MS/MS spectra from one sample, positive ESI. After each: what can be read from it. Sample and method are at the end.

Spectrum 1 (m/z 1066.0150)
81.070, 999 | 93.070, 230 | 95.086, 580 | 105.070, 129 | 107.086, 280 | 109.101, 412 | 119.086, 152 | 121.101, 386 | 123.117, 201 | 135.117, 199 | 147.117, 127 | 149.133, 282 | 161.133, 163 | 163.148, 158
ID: By mass alone: 163.148 C12H19+, 161.133 C12H17+, 149.133 C11H17+, 147.117 C11H15+, 135.117 C10H15+, 123.117 C9H15+, 119.086 C9H11+, 109.101 C8H13+, 107.086 C8H11+, 105.070 C8H9+, 95.086 C7H11+, 93.070 C7H9+, 81.070 C6H9+. RT = 734 s Energy setting: 30.

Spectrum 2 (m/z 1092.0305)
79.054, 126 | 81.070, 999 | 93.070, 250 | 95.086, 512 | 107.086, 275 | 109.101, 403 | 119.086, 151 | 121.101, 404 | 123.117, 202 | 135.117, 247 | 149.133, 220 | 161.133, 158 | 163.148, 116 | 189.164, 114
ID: By mass alone: 149.133 C11H17+, 135.117 C10H15+, 123.117 C9H15+, 119.086 C9H11+, 109.101 C8H13+, 107.086 C8H11+, 95.086 C7H11+, 93.070 C7H9+, 81.070 C6H9+, 79.054 C6H7+. RT = 734 s Energy setting: 30.

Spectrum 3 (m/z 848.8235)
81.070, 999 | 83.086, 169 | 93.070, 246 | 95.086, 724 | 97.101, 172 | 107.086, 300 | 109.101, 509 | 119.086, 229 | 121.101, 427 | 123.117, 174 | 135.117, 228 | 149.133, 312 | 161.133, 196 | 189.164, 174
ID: Likely formula C58H102O2 ([M+NH4]+, ion C58H106NO2+). Confidence 0.78. RT = 696 s Energy setting: 30.
Peak assignments: m/z 189.164 C14H21+; m/z 161.133 C12H17+; m/z 149.133 C11H17+; m/z 135.117 C10H15+; m/z 123.117 C9H15+; m/z 119.086 C9H11+; m/z 109.101 C8H13+; m/z 107.086 C8H11+; m/z 97.101 C7H13+; m/z 95.086 C7H11+; m/z 93.070 C7H9+; m/z 83.086 C6H11+; m/z 81.070 C6H9+

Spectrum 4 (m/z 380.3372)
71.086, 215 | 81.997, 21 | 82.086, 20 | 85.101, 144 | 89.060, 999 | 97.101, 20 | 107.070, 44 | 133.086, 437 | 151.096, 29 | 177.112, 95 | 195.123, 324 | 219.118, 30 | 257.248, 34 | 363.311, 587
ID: [M+NH4]+ of C20H42O5; probably 3,6,9,12-Tetraoxatetracosan-1-ol, CCCCCCCCCCCCOCCOCCOCCOCCO or a near isomer. Class: Organooxygen compounds. Confidence 0.82. RT = 113 s Energy setting: 30.
Candidates for C20H42O5 [M+NH4]+, with the chance of each: 3,6,9,12-Tetraoxatetracosan-1-ol, CCCCCCCCCCCCOCCOCCOCCOCCO, p=82%; 2-[2-[2-[2-(3-methylundecoxy)ethoxy]ethoxy]ethoxy]ethanol, CCCCCCCCC(C)CCOCCOCCOCCOCCO, p=6%; not listed, p=12%
Peak assignments: m/z 363.311 C20H43O5+; m/z 195.123 C8H19O5+; m/z 107.070 C4H11O3+; m/z 85.101 C6H13+; m/z 71.086 C5H11+

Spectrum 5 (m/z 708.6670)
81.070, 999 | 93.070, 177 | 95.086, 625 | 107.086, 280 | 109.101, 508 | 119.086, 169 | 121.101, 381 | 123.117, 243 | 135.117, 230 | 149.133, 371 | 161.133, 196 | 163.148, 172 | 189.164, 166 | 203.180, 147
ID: Likely formula C48H82O2 ([M+NH4]+, ion C48H86NO2+). Confidence 0.81. RT = 589 s Energy setting: 30.
Peak assignments: m/z 203.180 C15H23+; m/z 189.164 C14H21+; m/z 163.148 C12H19+; m/z 161.133 C12H17+; m/z 149.133 C11H17+; m/z 135.117 C10H15+; m/z 123.117 C9H15+; m/z 119.086 C9H11+; m/z 109.101 C8H13+; m/z 107.086 C8H11+; m/z 95.086 C7H11+; m/z 93.070 C7H9+; m/z 81.070 C6H9+

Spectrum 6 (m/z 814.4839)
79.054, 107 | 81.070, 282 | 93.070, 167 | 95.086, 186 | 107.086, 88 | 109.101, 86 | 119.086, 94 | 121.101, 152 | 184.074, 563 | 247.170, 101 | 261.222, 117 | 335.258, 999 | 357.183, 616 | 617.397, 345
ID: By mass alone: 119.086 C9H11+, 109.101 C8H13+, 107.086 C8H11+, 95.086 C7H11+, 93.070 C7H9+, 81.070 C6H9+, 79.054 C6H7+. RT = 200 s Energy setting: 30.

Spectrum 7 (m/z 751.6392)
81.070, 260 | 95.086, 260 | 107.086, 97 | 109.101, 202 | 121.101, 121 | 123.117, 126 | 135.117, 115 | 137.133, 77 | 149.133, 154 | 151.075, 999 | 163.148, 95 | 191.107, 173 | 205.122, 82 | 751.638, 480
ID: Best ion formula, uncertain: C53H83O2+. Class: Prenol lipids. Confidence 0.76. RT = 461 s Energy setting: 30.
Candidates for C53H82O2 [M+H]+, with the chance of each: plastochromanol 8, CC(C)=CCCC(C)=CCCC(C)=CCCC(C)=CCCC(C)=CCCC(C)=CCCC(C)=CCCC(C)=CCCC1(C)CCc2cc(O)c(C)c(C)c2O1, p=8%; plastoquinol-9, CC(C)=CCCC(C)=CCCC(C)=CCCC(C)=CCCC(C)=CCCC(C)=CCCC(C)=CCCC(C)=CCCC(C)=CCc1cc(O)c(C)c(C)c1O, p=8%; not listed, p=84%
Peak assignments: m/z 751.638 C53H83O2+ precursor; m/z 205.122 C13H17O2+; m/z 191.107 C12H15O2+; m/z 163.148 C12H19+; m/z 151.075 C9H11O2+; m/z 149.133 C11H17+; m/z 137.133 C10H17+; m/z 135.117 C10H15+; m/z 123.117 C9H15+; m/z 109.101 C8H13+; m/z 107.086 C8H11+; m/z 95.086 C7H11+; m/z 81.070 C6H9+

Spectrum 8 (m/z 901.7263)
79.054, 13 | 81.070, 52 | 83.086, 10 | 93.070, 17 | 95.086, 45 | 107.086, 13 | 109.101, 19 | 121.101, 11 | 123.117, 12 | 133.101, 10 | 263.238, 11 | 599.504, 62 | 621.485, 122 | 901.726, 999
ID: Best ion formula, uncertain: C57H98NaO6+. RT = 581 s Energy setting: 30.
Peak assignments: m/z 901.726 C57H98NaO6+ precursor; m/z 621.485 C39H66NaO4+; m/z 599.504 C39H67O4+; m/z 263.238 C18H31O+; m/z 133.101 C10H13+; m/z 123.117 C9H15+; m/z 109.101 C8H13+; m/z 107.086 C8H11+; m/z 95.086 C7H11+; m/z 93.070 C7H9+; m/z 83.086 C6H11+; m/z 81.070 C6H9+; m/z 79.054 C6H7+

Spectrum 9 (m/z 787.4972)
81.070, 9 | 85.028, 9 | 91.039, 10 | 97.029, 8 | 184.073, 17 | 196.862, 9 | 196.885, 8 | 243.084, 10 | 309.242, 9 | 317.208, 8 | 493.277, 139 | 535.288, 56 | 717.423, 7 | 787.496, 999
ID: By mass alone: 97.029 C5H5O2+, 91.039 C3H7O3+, 85.028 C4H5O2+, 81.070 C6H9+. RT = 192 s Energy setting: 30.

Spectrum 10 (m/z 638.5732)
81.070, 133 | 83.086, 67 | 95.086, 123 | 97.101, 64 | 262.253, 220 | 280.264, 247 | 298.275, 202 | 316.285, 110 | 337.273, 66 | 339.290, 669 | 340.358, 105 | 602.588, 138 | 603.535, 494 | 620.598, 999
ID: The ion is C39H76NO5+. Class: Glycerolipids. Confidence 1.00. The spectrum may be mixed. RT = 415 s Energy setting: 30.
Peak assignments: m/z 603.535 C39H71O4+; m/z 340.358 C22H46NO+; m/z 339.290 C21H39O3+; m/z 316.285 C18H38NO3+; m/z 298.275 C18H36NO2+; m/z 280.264 C18H34NO+; m/z 262.253 C18H32N+; m/z 97.101 C7H13+; m/z 95.086 C7H11+; m/z 83.086 C6H11+; m/z 81.070 C6H9+

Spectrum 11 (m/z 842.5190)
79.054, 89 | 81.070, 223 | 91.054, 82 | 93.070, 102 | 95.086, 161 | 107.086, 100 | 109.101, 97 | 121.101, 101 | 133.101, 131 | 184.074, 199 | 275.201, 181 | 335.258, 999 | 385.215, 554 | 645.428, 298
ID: By mass alone: 133.101 C10H13+, 109.101 C8H13+, 107.086 C8H11+, 95.086 C7H11+, 93.070 C7H9+, 91.054 C7H7+, 81.070 C6H9+, 79.054 C6H7+. RT = 214 s Energy setting: 30.

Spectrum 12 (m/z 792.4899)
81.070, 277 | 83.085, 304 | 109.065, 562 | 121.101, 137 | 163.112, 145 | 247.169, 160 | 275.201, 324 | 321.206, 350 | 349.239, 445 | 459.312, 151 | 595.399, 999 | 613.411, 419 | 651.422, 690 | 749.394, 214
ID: Best ion formula, uncertain: C43H70NO12+. Confidence 0.59. RT = 116 s Energy setting: 30.
Candidates for C43H66O12 [M+NH4]+, with the chance of each: arabidopside A, CCC=CCC1C(=O)C=CC1CCCCCCCC(=O)OCC(COC1OC(CO)C(O)C(O)C1O)OC(=O)CCCCCC1C=CC(=O)C1CC=CCC, p=23%; not listed, p=77%
Peak assignments: m/z 613.411 C37H57O7+; m/z 595.399 C37H55O6+; m/z 459.312 C28H43O5+; m/z 349.239 C21H33O4+; m/z 321.206 C19H29O4+; m/z 275.201 C18H27O2+; m/z 247.169 C16H23O2+; m/z 163.112 C11H15O+; m/z 109.065 C7H9O+; m/z 83.085 C6H11+; m/z 81.070 C6H9+

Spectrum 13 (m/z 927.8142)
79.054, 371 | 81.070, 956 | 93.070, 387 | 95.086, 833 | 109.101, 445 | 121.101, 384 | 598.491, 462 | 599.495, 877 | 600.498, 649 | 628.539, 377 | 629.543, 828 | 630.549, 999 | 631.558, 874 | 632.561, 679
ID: By mass alone: 109.101 C8H13+, 95.086 C7H11+, 93.070 C7H9+, 81.070 C6H9+, 79.054 C6H7+. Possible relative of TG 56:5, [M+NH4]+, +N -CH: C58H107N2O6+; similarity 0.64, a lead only. RT = 609 s Energy setting: 30.

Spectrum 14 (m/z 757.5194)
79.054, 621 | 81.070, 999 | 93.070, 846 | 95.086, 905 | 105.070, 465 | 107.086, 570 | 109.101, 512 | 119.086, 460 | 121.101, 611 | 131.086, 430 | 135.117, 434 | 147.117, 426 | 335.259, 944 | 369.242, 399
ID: By mass alone: 147.117 C11H15+, 135.117 C10H15+, 131.086 C10H11+, 119.086 C9H11+, 109.101 C8H13+, 107.086 C8H11+, 105.070 C8H9+, 95.086 C7H11+, 93.070 C7H9+, 81.070 C6H9+, 79.054 C6H7+. Formula candidates: C52H69O4+ 0.42. RT = 259 s Energy setting: 30.

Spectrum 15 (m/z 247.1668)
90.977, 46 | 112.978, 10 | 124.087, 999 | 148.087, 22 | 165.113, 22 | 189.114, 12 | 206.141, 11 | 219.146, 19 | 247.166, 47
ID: Best ion formula, uncertain: C12H19N6+. Confidence 0.74. RT = 49 s Energy setting: 30.
Peak assignments: m/z 247.166 C12H19N6+ precursor; m/z 124.087 C6H10N3+

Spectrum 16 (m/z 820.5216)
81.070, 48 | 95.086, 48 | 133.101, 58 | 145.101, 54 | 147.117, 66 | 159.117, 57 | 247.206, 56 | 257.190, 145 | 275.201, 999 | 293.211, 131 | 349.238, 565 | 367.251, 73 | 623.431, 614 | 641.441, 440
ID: [M+NH4]+ of C45H70O12; probably arabidopside B, CCC=CCC1C(=O)C=CC1CCCCCCCC(=O)OCC(COC1OC(CO)C(O)C(O)C1O)OC(=O)CCCCCCCC1C=CC(=O)C1CC=CCC or a near isomer. Confidence 0.72. RT = 92 s Energy setting: 30.
Candidates for C45H70O12 [M+NH4]+, with the chance of each: arabidopside B, CCC=CCC1C(=O)C=CC1CCCCCCCC(=O)OCC(COC1OC(CO)C(O)C(O)C1O)OC(=O)CCCCCCCC1C=CC(=O)C1CC=CCC, p=72%; not listed, p=28%
Peak assignments: m/z 641.441 C39H61O7+; m/z 623.431 C39H59O6+; m/z 349.238 C21H33O4+; m/z 293.211 C18H29O3+; m/z 275.201 C18H27O2+; m/z 257.190 C18H25O+; m/z 247.206 C17H27O+; m/z 159.117 C12H15+; m/z 147.117 C11H15+; m/z 145.101 C11H13+; m/z 133.101 C10H13+; m/z 95.086 C7H11+; m/z 81.070 C6H9+

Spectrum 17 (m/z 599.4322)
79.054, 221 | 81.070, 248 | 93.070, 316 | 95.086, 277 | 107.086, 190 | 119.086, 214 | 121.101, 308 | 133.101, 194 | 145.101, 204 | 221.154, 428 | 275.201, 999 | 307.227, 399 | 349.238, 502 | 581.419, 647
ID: Best ion formula, uncertain: C37H59O6+. Confidence 0.70. RT = 161 s Energy setting: 30.
Peak assignments: m/z 349.238 C21H33O4+; m/z 307.227 C19H31O3+; m/z 275.201 C18H27O2+; m/z 221.154 C14H21O2+; m/z 145.101 C11H13+; m/z 133.101 C10H13+; m/z 119.086 C9H11+; m/z 107.086 C8H11+; m/z 95.086 C7H11+; m/z 93.070 C7H9+; m/z 81.070 C6H9+; m/z 79.054 C6H7+

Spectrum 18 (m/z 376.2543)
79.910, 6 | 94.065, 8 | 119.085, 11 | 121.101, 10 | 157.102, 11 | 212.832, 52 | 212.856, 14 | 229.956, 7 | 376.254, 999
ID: The ion is C21H36NaO4+. The selected precursor is its M+1 isotope peak. RT = 102 s Energy setting: 30.

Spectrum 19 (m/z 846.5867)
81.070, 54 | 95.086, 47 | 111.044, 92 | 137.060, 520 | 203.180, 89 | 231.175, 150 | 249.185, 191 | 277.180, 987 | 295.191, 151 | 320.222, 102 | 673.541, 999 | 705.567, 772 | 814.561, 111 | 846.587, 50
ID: Mass differences fit CH4O to 814.561, C2H8NO4P to 705.567. By mass alone: 137.060 C8H9O2+, 111.044 C6H7O2+, 81.070 C6H9+. RT = 270 s Energy setting: 30.

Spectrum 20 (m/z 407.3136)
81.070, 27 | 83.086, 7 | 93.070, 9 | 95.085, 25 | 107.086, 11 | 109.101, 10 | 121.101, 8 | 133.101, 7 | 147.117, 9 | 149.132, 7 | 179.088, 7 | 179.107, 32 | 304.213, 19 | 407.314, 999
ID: Formula candidates: C23H44NaO4+ 0.66. Top candidate: [M+Na]+ of C23H44O4. Under C23H44NaO4+: main product ions: 179.107 C11H15O2+, 149.132 C11H17+, 147.117 C11H15+, 133.101 C10H13+, 109.101 C8H13+, 107.086 C8H11+, 95.085 C7H11+, 93.070 C7H9+, 83.086 C6H11+, 81.070 C6H9+. RT = 200 s Energy setting: 30.

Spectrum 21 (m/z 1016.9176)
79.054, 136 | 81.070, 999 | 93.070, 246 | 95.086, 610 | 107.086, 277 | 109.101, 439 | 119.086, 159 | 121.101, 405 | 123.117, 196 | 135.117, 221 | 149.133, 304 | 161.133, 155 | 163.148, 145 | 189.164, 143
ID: By mass alone: 163.148 C12H19+, 161.133 C12H17+, 149.133 C11H17+, 135.117 C10H15+, 123.117 C9H15+, 119.086 C9H11+, 109.101 C8H13+, 107.086 C8H11+, 95.086 C7H11+, 93.070 C7H9+, 81.070 C6H9+, 79.054 C6H7+. RT = 700 s Energy setting: 30.

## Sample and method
Organism or sample type: Arabidopsis thaliana
Instrument: Thermo Q Exactive HF hybrid Orbitrap
Method: lipidomics, CSH C18, positive mode
Material: plant tissue
Title: Arabidopsis Nit1 knockout metabolomics
